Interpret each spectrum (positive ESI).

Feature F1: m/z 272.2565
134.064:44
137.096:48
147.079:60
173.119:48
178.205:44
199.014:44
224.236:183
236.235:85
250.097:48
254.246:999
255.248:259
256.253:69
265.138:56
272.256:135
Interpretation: Neutral losses: H2O to 254.246. Best ion formula, uncertain: C16H34NO2+. (p = 0.79). Retention 287 s.

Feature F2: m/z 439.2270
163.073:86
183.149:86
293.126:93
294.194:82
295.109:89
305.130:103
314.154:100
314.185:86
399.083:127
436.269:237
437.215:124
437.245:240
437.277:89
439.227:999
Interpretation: Best ion formula, uncertain: C21H36NaO8+. Another ion of the same compound would help confirm this. Retention 276 s.

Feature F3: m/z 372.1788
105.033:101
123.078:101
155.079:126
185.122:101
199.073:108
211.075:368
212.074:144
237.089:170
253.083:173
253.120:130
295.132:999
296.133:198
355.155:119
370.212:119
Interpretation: Best ion formula, uncertain: C21H26NO5+. (p = 0.57). Retention 269 s.

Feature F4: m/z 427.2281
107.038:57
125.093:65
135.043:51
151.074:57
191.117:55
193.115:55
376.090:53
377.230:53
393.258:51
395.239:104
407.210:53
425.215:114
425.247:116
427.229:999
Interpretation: The ion is C20H36NaO8+. Another ion of the same compound would help confirm this. Retention 249 s.

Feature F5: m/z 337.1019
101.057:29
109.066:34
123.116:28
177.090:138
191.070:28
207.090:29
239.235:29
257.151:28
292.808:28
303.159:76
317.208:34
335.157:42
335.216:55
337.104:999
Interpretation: Best ion formula, uncertain: C18H18NaO5+. Another ion of the same compound would help confirm this. Retention 286 s.

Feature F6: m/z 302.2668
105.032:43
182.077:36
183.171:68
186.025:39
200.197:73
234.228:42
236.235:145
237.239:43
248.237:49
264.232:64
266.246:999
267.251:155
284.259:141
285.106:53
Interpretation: Neutral losses: 2 H2O to 266.246. Best ion formula, uncertain: C17H36NO3+. This scan alone may not settle the call. (p = 0.78). Retention 268 s.

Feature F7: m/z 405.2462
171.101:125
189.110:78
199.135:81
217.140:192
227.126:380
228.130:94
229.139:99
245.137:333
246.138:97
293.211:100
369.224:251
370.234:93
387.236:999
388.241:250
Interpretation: Neutral losses: H2O to 387.236, 2 H2O to 369.224. Best ion formula, uncertain: C20H37O8+. Retention 249 s.

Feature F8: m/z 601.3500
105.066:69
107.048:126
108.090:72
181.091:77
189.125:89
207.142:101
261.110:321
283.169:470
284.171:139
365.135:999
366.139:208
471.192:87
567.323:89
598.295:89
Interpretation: Best ion formula, uncertain: C38H49O6+. This scan alone may not settle the call. (p = 0.75). Retention 258 s.

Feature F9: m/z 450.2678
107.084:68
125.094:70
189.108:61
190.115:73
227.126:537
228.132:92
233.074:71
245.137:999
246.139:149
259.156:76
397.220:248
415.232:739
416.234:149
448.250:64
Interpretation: Neutral losses: H2O + NH3 to 415.232. Best ion formula, uncertain: C21H40NO9+. Retention 255 s.

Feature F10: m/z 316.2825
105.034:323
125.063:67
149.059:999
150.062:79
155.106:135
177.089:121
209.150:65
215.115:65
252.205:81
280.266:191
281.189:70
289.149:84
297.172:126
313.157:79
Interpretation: Best ion formula, uncertain: C18H38NO3+. This scan alone may not settle the call. Retention 285 s.

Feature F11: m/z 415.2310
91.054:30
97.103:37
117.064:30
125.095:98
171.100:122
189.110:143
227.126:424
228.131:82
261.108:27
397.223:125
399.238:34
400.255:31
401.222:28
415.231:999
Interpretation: Best ion formula, uncertain: C21H35O8+. Retention 258 s.

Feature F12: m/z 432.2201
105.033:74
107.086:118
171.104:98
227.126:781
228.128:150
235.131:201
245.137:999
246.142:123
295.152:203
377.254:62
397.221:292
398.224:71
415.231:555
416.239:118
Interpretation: Likely formula C20H30O9 ([M+NH4]+, ion C20H34NO9+). This scan alone may not settle the call. (p = 0.81). Retention 254 s.
Structure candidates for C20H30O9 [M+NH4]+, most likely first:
  C=C(CCOC(C)=O)CC1CC(OC(C)=O)C(OC(C)=O)C(CCOC(C)=O)O1 (11%)
  none of these (89%)

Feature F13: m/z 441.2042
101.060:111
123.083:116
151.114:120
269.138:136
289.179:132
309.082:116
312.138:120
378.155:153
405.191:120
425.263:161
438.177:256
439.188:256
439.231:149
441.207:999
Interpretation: Best ion formula, uncertain: C20H34NaO9+. Another ion of the same compound would help confirm this. Retention 253 s.

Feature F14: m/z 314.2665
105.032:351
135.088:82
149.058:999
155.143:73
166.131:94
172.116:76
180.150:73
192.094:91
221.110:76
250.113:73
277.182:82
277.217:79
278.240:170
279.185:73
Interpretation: Best ion formula, uncertain: C18H36NO3+. This scan alone may not settle the call. Some main peaks are unassigned, so the spectrum may be mixed. Retention 265 s.

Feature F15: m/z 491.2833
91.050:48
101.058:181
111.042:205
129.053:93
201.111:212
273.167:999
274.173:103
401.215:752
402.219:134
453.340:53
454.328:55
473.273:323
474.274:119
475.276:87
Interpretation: Neutral losses: H2O to 473.273. [M+H]+ of C24H42O10; best candidate, uncertain: O=C(CCCCC(=O)OCCCCOC(=O)CCCCC(=O)OCCCCO)OCCCCO. Likely class: Carboxylic acids and derivatives. (p = 0.61). Retention 279 s.
Structure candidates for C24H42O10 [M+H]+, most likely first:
  O=C(CCCCC(=O)OCCCCOC(=O)CCCCC(=O)OCCCCO)OCCCCO (61%)
  none of these (39%)

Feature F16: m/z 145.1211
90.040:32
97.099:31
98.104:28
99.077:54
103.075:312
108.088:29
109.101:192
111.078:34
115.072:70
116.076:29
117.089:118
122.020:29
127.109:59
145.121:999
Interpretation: Neutral losses: H2O to 127.109, C2H4 to 117.089, C3H6 to 103.075. Likely formula C8H16O2 ([M+H]+, ion C8H17O2+). This scan alone may not settle the call. (p = 0.76). Retention 261 s.
Structure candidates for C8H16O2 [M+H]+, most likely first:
  Methyl heptanoate, CCCCCCC(=O)OC (29%)
  ethyl hexanoate, CCCCCC(=O)OCC (12%)
  Valeraldehyde propyleneglycol acetal, CCCCC1OCC(C)O1 (3%)
  none of these (56%)

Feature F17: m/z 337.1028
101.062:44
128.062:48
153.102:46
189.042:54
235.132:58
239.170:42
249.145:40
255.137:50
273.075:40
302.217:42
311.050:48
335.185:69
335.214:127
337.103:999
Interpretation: The ion is C18H18NaO5+. Another ion of the same compound would help confirm this. Retention 250 s.

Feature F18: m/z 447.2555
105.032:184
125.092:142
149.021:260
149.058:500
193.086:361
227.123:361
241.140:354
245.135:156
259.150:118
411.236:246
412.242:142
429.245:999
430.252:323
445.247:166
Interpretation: Neutral losses: H2O to 429.245, 2 H2O to 411.236. Best ion formula, uncertain: C22H39O9+. Retention 273 s.

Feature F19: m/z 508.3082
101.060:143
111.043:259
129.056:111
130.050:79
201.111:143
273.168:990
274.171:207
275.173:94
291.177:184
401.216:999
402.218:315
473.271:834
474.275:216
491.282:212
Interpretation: Neutral losses: NH3 to 491.282, H2O + NH3 to 473.271. Likely formula C24H42O10 ([M+NH4]+, ion C24H46NO10+). (p = 0.95). Retention 279 s.
Structure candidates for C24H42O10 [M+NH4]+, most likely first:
  O=C(CCCCC(=O)OCCCCOC(=O)CCCCC(=O)OCCCCO)OCCCCO (41%)
  none of these (59%)

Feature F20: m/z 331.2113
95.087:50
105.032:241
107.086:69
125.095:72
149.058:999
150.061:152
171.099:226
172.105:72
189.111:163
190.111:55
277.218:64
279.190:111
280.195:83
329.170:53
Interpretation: Best ion formula, uncertain: C17H31O6+. This scan alone may not settle the call. (p = 0.67). Retention 281 s.

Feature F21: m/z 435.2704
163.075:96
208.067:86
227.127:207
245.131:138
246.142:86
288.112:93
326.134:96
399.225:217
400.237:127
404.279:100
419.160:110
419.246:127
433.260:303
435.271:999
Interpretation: Best ion formula, uncertain: C23H40NaO6+. Another ion of the same compound would help confirm this. Retention 272 s.

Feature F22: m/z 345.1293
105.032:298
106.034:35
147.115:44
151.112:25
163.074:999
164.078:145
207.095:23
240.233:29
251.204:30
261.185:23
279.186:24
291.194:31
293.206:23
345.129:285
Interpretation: Best ion formula, uncertain: C19H21O6+. This scan alone may not settle the call. (p = 0.72). Retention 286 s.

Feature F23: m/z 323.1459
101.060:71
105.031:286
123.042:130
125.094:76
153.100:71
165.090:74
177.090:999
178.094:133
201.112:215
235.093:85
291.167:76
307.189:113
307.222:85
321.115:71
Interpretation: Likely formula C17H22O6 ([M+H]+, ion C17H23O6+). This scan alone may not settle the call. (p = 0.78). Retention 286 s.

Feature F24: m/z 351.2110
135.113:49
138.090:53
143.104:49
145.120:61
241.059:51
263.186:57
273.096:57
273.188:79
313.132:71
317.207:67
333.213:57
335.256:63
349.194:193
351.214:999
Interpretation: Best ion formula, uncertain: C18H32NaO5+. Another ion of the same compound would help confirm this. Retention 262 s.

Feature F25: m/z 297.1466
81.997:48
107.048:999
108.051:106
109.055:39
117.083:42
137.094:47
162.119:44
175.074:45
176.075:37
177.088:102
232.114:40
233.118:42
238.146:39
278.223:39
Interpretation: The ion is C19H21O3+. This scan alone may not settle the call. (p = 0.93). Retention 261 s.
Structure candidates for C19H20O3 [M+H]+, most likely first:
  Platyphyllenone, O=C(C=CCCc1ccc(O)cc1)CCc1ccc(O)cc1 (12%)
  none of these (88%)

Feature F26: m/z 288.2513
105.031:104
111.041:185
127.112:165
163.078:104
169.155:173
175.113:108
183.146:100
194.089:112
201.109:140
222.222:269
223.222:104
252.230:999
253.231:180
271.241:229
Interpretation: Neutral losses: 2 H2O to 252.230. Best ion formula, uncertain: C16H34NO3+. Some main peaks are unassigned, so the spectrum may be mixed. Retention 251 s.

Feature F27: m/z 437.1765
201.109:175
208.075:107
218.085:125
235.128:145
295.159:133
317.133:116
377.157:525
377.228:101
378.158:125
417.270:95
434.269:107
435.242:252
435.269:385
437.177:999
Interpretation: Neutral losses: C2H4O2 to 377.157. Best ion formula, uncertain: C20H30NaO9+. This scan alone may not settle the call. Retention 253 s.

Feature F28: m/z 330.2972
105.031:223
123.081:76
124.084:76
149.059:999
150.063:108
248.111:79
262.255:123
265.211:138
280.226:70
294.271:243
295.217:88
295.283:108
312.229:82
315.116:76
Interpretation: Best ion formula, uncertain: C19H40NO3+. This scan alone may not settle the call. Retention 294 s.

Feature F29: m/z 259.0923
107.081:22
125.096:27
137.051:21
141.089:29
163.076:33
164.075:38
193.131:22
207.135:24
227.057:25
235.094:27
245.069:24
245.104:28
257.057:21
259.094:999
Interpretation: Best ion formula, uncertain: C13H16NaO4+. Another ion of the same compound would help confirm this. Retention 255 s.

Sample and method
Source: Homo sapiens
Mass spectrometer: maXis
Study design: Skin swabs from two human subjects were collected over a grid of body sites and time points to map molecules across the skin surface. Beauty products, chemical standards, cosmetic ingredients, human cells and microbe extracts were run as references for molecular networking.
This injection: material: skin swab
Data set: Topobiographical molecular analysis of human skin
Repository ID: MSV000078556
